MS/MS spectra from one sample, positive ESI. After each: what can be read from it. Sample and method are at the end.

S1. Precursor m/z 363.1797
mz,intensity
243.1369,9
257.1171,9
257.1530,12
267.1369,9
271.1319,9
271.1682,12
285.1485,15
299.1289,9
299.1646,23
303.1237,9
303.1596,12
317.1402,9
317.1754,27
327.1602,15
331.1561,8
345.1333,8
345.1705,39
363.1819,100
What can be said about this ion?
No formula scored well. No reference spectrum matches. tR 388 s.

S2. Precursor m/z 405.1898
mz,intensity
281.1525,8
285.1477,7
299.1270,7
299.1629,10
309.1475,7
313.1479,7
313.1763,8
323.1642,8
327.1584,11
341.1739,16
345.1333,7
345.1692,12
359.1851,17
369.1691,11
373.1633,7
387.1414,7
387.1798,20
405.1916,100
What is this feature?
Neutral losses: CH4O to 373.1633, CH2O2 + H2O to 341.1739. No formula scored well. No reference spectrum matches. tR 390 s.

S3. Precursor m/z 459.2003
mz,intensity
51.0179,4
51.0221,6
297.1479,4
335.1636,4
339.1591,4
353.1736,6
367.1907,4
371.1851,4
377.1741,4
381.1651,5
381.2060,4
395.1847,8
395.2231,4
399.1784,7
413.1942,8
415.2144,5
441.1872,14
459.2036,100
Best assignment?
Neutral losses: CH2O2 to 413.1942, C2H4O2 to 399.1784, C6H10O5 to 297.1479. No formula scored well. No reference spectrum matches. tR 390 s.

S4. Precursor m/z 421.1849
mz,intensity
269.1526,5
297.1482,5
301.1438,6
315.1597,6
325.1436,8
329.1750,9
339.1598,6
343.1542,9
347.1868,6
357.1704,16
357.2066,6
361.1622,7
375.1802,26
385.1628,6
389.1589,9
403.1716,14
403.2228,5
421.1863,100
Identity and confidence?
Likely formula C22H28O8 ([M+H]+, ion C22H29O8+). tR 395 s.

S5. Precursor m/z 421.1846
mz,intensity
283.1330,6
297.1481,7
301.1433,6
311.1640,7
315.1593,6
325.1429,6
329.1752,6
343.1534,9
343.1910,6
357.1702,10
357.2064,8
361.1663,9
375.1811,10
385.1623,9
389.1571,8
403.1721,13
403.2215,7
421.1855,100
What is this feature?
Likely formula C22H28O8 ([M+H]+, ion C22H29O8+). tR 397 s.

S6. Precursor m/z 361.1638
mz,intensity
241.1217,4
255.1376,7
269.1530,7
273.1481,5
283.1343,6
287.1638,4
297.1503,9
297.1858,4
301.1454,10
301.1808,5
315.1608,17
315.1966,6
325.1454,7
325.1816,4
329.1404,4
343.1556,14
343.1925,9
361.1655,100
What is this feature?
Neutral losses: C2H2O3 to 287.1638. No formula scored well. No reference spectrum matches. tR 398 s.

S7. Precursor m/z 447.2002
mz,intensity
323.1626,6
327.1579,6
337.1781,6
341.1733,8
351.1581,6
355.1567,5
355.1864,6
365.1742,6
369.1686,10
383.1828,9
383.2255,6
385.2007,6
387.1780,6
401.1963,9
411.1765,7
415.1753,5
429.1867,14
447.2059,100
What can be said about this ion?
Neutral losses: C2H4O2 to 387.1780, CH2O2 + H2O to 383.1828. No formula scored well. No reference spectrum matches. tR 399 s.

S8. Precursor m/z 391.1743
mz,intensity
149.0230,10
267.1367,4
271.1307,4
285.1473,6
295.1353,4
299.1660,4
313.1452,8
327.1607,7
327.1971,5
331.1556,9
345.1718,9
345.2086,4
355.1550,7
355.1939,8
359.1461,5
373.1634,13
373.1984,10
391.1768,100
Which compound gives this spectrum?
Neutral losses: H2O to 373.1634, CH4O to 359.1461. No formula scored well. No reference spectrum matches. tR 400 s.

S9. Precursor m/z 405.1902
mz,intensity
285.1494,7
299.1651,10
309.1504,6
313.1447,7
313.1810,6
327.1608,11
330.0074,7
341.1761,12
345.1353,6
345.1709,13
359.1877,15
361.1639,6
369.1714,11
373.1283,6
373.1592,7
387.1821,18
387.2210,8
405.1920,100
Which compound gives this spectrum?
No formula scored well. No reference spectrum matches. tR 400 s.

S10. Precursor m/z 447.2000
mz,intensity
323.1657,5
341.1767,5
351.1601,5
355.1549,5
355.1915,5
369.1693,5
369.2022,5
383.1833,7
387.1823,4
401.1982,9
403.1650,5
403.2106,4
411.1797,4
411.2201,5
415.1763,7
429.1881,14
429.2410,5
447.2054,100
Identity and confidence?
Neutral losses: H2O to 429.1881, CH2O2 + H2O to 383.1833. No formula scored well. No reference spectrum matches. tR 400 s.

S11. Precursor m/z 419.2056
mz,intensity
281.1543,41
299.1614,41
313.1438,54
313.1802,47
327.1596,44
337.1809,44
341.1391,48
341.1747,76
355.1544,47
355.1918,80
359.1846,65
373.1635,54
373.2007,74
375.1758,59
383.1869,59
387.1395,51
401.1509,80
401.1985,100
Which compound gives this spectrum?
Neutral losses: C2H6O to 373.1635, C2H4O2 to 359.1846. No formula scored well. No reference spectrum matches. tR 401 s.

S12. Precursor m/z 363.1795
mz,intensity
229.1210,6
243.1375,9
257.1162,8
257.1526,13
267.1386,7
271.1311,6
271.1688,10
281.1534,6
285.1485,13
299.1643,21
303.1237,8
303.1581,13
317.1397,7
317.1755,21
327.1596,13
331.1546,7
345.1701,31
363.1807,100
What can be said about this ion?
Likely formula C20H26O6 ([M+H]+, ion C20H27O6+). tR 401 s.

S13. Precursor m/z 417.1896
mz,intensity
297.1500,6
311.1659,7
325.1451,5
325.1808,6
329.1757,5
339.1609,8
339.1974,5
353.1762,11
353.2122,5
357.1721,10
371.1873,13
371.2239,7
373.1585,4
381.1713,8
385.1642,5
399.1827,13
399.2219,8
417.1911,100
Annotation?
Composition C23H29O7+; not identified further. A better scan would help confirm this. tR 402 s.

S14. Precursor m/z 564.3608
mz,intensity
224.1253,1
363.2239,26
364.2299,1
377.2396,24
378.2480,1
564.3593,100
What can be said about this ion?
Likely formula C28H51N3O7 ([M+Na]+, ion C28H51N3NaO7+). (p = 0.87). tR 405 s.
Peak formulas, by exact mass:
- m/z 564.3593 precursor
- m/z 377.2396 C19H34N2NaO4+ (C9H17NO3 lost)
- m/z 363.2239 C18H32N2NaO4+

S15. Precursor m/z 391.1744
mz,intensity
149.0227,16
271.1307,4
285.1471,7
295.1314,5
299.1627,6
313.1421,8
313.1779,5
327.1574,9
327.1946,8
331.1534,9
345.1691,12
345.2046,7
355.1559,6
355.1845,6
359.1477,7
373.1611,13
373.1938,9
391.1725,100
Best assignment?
Likely formula C21H26O7 ([M+H]+, ion C21H27O7+). (p = 0.84). tR 405 s.
Peak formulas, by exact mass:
- m/z 391.1725 precursor
- m/z 359.1477 C20H23O6+ (CH4O lost)
- m/z 345.1691 C20H25O5+ (CH2O2 lost)
- m/z 331.1534 C19H23O5+ (C2H4O2 lost)
- m/z 327.1574 C20H23O4+ (CH2O2 + H2O lost)
- m/z 313.1779 C20H25O3+ (CH2O4 lost)
- m/z 313.1421 C19H21O4+ (C2H6O3 lost)
- m/z 299.1627 C19H23O3+ (C2H4O4 lost)
- m/z 295.1314 C19H19O3+ (C2H8O4 lost)
- m/z 285.1471 C18H21O3+ (C3H6O4 lost)
- m/z 271.1307 C17H19O3+ (C4H8O4 lost)
- m/z 149.0227 C8H5O3+

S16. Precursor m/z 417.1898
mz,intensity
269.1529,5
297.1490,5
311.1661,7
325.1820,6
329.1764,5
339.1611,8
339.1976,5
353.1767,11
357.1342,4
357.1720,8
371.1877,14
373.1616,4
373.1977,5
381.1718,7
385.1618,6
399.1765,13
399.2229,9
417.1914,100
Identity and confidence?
Composition C23H29O7+; not identified further. A better scan would help confirm this. tR 406 s.

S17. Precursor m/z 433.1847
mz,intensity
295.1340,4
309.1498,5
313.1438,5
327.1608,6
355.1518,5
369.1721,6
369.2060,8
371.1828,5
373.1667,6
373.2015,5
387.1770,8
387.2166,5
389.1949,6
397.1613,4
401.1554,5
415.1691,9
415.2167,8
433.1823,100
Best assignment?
Ion formula probably C23H29O8+. tR 407 s.

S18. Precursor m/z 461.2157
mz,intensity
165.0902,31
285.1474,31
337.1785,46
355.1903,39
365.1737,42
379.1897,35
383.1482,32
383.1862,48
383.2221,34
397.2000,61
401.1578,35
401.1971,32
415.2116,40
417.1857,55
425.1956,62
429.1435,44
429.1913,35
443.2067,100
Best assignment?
Ion formula probably C25H33O8+. (p = 0.86). tR 414 s.
Peak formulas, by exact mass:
- m/z 401.1578 C22H25O7+ (C3H8O lost)
- m/z 397.2000 C24H29O5+ (CH2O2 + H2O lost)
- m/z 383.1482 C22H23O6+ (C3H10O2 lost)
- m/z 379.1897 C24H27O4+ (CH6O4 lost)
- m/z 365.1737 C23H25O4+ (C2H8O4 lost)
- m/z 337.1785 C22H25O3+ (C3H8O5 lost)
- m/z 285.1474 C18H21O3+ (C7H12O5 lost)
- m/z 165.0902 C10H13O2+

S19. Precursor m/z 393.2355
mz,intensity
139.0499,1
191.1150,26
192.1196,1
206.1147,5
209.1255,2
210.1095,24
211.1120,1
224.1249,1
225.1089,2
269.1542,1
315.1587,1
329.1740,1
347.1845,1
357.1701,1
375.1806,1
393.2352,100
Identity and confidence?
Ion formula probably C19H34N2NaO5+. (p = 0.73). tR 416 s.
Peak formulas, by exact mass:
- m/z 393.2352 precursor
- m/z 225.1089 C10H18NaO4+ (C9H16N2O lost)
- m/z 224.1249 C10H19NNaO3+ (C9H15NO2 lost)
- m/z 210.1095 C9H17NNaO3+ (C10H17NO2 lost)
- m/z 209.1255 C9H18N2NaO2+ (C10H16O3 lost)
- m/z 206.1147 C10H17NNaO2+ (C9H17NO3 lost)
- m/z 191.1150 C9H16N2NaO+

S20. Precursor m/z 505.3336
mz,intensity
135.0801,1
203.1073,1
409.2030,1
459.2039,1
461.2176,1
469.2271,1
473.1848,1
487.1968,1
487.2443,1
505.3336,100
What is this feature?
Ion formula probably C24H50NaO9+. This ion alone may not settle the call. tR 416 s.

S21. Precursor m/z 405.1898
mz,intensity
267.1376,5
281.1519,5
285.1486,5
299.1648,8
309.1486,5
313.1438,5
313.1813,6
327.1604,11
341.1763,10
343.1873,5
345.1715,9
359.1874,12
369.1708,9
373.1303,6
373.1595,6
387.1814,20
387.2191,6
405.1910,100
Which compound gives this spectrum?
Composition C22H29O7+; not identified further. A better scan would help confirm this. tR 420 s.

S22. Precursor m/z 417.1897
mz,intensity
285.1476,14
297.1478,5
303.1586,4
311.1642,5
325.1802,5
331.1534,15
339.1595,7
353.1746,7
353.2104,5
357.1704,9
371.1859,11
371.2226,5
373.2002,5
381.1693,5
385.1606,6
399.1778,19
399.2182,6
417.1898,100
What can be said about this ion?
Ion formula probably C23H29O7+. This ion alone may not settle the call. tR 423 s.

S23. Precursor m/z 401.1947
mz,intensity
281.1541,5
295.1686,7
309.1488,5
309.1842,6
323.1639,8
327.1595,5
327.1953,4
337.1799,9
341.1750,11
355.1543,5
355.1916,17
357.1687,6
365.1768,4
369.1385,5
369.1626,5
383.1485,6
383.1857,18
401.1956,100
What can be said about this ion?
Ion formula probably C23H29O6+. May be an in-source fragment. tR 423 s.

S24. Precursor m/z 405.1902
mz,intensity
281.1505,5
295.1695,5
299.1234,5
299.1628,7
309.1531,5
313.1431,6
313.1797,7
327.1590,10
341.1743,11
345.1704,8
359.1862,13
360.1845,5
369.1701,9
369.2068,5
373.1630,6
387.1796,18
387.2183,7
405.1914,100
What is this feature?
Likely formula C22H28O7 ([M+H]+, ion C22H29O7+). tR 425 s.

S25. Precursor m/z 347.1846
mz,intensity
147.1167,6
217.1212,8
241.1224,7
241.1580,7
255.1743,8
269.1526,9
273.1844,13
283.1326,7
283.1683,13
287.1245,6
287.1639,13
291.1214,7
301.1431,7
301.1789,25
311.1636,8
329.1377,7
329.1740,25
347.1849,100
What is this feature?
Likely formula C20H26O5 ([M+H]+, ion C20H27O5+). (p = 0.73). tR 426 s.
Peak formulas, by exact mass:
- m/z 347.1849 precursor
- m/z 329.1740 C20H25O4+ (H2O lost)
- m/z 311.1636 C20H23O3+ (2 H2O lost)
- m/z 301.1789 C19H25O3+ (CH2O2 lost)
- m/z 301.1431 C18H21O4+ (C2H6O lost)
- m/z 291.1214 C16H19O5+ (C4H8 lost)
- m/z 283.1683 C19H23O2+ (CH2O2 + H2O lost)
- m/z 283.1326 C18H19O3+ (C2H8O2 lost)
- m/z 273.1844 C18H25O2+ (C2H2O3 lost)
- m/z 269.1526 C18H21O2+ (C2H6O3 lost)
- m/z 241.1580 C17H21O+ (C3H6O4 lost)
- m/z 217.1212 C14H17O2+ (C6H10O3 lost)
- m/z 147.1167 C11H15+

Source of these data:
Source given for the study: environmental samples
MS platform: Q Exactive
Setting: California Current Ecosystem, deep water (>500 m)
Material: deep seawater dissolved organic matter
Dataset: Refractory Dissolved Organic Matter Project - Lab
